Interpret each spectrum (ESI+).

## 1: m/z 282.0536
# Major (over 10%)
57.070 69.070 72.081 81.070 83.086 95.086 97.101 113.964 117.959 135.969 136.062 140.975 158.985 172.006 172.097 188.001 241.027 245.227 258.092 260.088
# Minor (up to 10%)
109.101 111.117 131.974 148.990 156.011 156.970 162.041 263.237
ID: Likely iron adduct ion: FeC10H16N3O3+. Confidence 0.75. Elutes at 0.7 min.

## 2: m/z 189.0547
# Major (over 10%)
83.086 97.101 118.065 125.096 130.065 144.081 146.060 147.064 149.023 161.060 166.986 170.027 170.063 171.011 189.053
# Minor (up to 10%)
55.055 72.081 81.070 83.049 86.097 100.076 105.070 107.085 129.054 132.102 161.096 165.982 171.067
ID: Losses from the precursor: CO to 161.060. Composition C11H9O3+; not identified further. May be an in-source fragment. Some main peaks are unassigned, so the spectrum may be mixed. Elutes at 0.7 min.

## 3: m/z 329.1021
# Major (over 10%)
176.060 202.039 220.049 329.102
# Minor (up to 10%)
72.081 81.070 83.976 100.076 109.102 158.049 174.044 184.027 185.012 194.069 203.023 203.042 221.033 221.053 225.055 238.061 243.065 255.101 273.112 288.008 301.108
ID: Tentative composition C18H17O6+. Another ion of the same compound would help confirm this. Some main peaks are unassigned, so the spectrum may be mixed. Elutes at 0.8 min.

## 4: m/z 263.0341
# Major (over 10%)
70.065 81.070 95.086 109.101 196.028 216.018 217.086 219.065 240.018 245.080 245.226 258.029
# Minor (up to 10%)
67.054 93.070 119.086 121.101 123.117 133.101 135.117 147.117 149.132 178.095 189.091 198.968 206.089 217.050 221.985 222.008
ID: By mass alone: 81.070 C6H9+, 70.065 C4H8N+, 67.054 C5H7+. Elutes at 1.0 min.

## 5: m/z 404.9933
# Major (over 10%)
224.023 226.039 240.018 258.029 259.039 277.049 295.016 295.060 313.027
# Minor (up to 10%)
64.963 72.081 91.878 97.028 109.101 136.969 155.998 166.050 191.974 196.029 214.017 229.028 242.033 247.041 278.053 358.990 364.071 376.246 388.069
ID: By mass alone: 109.101 C8H13+, 97.028 C5H5O2+, 72.081 C4H10N+. Elutes at 1.1 min.

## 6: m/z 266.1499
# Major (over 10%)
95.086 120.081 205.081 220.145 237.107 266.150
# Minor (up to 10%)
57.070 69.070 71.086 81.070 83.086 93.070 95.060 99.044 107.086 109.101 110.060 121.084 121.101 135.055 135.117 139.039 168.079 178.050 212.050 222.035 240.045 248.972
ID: Losses from the precursor: CH2O2 to 220.145. By mass alone: 120.081 C8H10N+, 95.086 C7H11+, 95.060 C5H7N2+, 81.070 C6H9+, 57.070 C4H9+. Elutes at 1.3 min.

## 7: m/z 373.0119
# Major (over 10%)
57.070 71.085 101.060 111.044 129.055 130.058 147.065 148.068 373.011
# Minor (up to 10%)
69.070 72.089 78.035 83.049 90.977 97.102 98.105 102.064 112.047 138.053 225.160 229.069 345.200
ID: Tentative composition C13H16Cl2KN2O4+. Another ion of the same compound would help confirm this. Confidence 0.59. Elutes at 1.5 min.

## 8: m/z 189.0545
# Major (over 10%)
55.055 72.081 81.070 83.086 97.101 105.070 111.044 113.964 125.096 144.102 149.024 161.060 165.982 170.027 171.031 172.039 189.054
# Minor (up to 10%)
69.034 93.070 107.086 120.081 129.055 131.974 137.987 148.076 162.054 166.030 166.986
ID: Losses from the precursor: CO to 161.060. By mass alone: 111.044 C6H7O2+, 72.081 C4H10N+, 69.034 C4H5O+, 55.055 C4H7+. Elutes at 1.5 min.

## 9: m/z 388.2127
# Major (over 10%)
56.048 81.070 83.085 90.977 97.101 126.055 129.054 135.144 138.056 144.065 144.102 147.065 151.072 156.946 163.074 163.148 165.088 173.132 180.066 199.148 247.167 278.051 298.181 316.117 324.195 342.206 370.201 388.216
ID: By mass alone: 173.132 C13H17+, 147.065 C6H11O4+, 144.102 C7H14NO2+, 144.065 C6H10NO3+, 129.054 C6H9O3+. Formula candidates: C22H30NO5+ 0.75. If right, neutral C22H29NO5, [M+H]+. Elutes at 1.9 min.

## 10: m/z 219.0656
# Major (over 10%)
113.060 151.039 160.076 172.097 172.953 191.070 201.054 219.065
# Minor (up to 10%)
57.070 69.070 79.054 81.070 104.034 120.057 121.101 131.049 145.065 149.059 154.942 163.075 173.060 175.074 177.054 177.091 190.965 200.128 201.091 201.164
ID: Losses from the precursor: H2O to 201.054, CO to 191.070, C2H2O to 177.054, CH2O2 to 173.060. By mass alone: 172.097 C8H14NO3+, 145.065 C10H9O+, 113.060 C6H9O2+, 81.070 C6H9+, 79.054 C6H7+. Elutes at 2.0 min.

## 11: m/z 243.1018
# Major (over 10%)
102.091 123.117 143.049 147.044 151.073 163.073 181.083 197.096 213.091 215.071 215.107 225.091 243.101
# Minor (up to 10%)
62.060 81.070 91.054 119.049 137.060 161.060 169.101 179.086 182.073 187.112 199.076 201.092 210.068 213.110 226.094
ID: Losses from the precursor: H2O to 225.091, CO to 215.107, CH2O to 213.091, CH2O2 to 197.096. Likely formula C15H14O3 ([M+H]+, ion C15H15O3+). Elutes at 2.3 min.

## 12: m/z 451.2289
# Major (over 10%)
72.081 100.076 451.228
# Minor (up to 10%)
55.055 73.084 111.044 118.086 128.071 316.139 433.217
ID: Likely formula C19H34N2O10 ([M+H]+, ion C19H35N2O10+). Likely class: Carboxylic acids and derivatives. Another ion of the same compound would help confirm this. Confidence 0.81. Elutes at 2.3 min.

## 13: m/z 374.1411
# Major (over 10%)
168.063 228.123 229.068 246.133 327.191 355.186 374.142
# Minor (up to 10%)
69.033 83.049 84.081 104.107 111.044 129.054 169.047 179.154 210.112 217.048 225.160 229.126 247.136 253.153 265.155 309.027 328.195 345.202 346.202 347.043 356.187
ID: By mass alone: 104.107 C5H14NO+, 84.081 C5H10N+, 83.049 C5H7O+, 69.033 C4H5O+. Elutes at 2.3 min.

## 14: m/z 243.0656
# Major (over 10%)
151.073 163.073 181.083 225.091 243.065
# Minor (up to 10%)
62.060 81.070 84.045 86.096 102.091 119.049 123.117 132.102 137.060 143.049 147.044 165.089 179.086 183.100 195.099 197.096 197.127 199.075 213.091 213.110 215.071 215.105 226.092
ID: By mass alone: 102.091 C5H12NO+. Elutes at 2.3 min.

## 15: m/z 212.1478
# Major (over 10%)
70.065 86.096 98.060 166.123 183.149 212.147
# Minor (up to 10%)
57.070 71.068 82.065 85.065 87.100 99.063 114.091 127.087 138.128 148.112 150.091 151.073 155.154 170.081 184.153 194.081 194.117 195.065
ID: [M+H]+ of C11H18N2O2; a weak lead is Cyclo(proline-leucine), CC(C)CC1NC(=O)C2CCCN2C1=O or something close to it. The selected precursor is its M+1 isotope peak. Confidence 0.62. Elutes at 2.8 min.

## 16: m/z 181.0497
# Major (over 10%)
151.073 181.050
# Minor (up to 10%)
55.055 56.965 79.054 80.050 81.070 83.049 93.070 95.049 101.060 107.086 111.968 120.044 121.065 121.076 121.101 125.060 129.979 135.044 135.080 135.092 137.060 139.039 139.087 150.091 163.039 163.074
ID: Losses from the precursor: C2H2O to 139.039, CO2 to 137.060, CH2O2 to 135.044, C3H2O3 to 95.049. Tentative composition C9H9O4+. Elutes at 2.8 min.

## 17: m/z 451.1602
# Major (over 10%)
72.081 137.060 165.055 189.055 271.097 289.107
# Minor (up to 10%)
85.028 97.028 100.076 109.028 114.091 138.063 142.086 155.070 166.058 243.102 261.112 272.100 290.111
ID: Losses from the precursor: C6H10O5 to 289.107, C6H12O6 to 271.097. Likely formula C22H26O10 ([M+H]+, ion C22H27O10+). Confidence 0.82. Elutes at 2.9 min.

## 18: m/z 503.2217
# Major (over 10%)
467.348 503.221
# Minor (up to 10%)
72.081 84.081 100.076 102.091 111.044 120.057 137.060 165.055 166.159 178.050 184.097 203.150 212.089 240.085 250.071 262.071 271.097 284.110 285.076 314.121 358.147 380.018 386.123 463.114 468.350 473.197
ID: By mass alone: 166.159 C11H20N+, 102.091 C5H12NO+, 100.076 C5H10NO+, 84.081 C5H10N+, 72.081 C4H10N+. Elutes at 2.9 min.

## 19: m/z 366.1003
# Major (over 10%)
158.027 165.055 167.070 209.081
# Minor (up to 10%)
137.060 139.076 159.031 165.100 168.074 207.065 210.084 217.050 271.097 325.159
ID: Likely formula C17H19NO6S ([M+H]+, ion C17H20NO6S+). Confidence 0.76. Elutes at 2.9 min.

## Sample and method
Source: Alternaria
Instrument: Q Exactive
Sample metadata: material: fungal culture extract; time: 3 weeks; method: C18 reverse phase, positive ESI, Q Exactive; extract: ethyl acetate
Dataset: Chemical and Genetic Fungal Diversity
Keywords: LCMS, ALTERNARIA
Repository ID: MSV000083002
